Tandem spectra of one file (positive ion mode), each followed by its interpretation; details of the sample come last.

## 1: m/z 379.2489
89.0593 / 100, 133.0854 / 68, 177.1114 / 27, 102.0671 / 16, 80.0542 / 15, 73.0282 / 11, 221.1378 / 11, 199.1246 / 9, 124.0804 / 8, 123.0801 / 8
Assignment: Fragments with one fitting formula: 133.0854 C6H13O3+, 123.0801 C8H11O+, 89.0593 C4H9O2+, 73.0282 C3H5O2+. Candidate ion formulas, none certain: C22H35O5+ (score 0.20, explains 61%). RT 4.5 min.

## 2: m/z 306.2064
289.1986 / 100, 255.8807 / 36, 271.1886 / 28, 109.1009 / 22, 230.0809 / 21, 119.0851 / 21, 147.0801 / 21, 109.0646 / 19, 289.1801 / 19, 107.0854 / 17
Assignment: C18H28NO3+; most likely C18H24O3 as [M+NH4]+. No structure assigned. Estimated probability 0.79. RT 4.5 min.
Peak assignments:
  107.0854 C8H11+
  109.0646 C7H9O+
  109.1009 C8H13+
  119.0851 C9H11+
  147.0801 C10H11O+
  289.1801 C18H25O3+

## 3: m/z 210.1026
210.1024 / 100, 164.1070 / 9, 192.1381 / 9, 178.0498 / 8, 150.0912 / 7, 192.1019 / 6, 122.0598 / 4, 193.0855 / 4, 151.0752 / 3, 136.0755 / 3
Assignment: No confident match or formula. RT 4.4 min.

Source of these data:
Acquired on: Orbitrap Fusion Lumos
Run details: method: positive mode, MS2, Orbitrap Fusion Lumos; material: algal extract
Study: DOM LCMS-Interlab Study 2021 Lab5, version 2
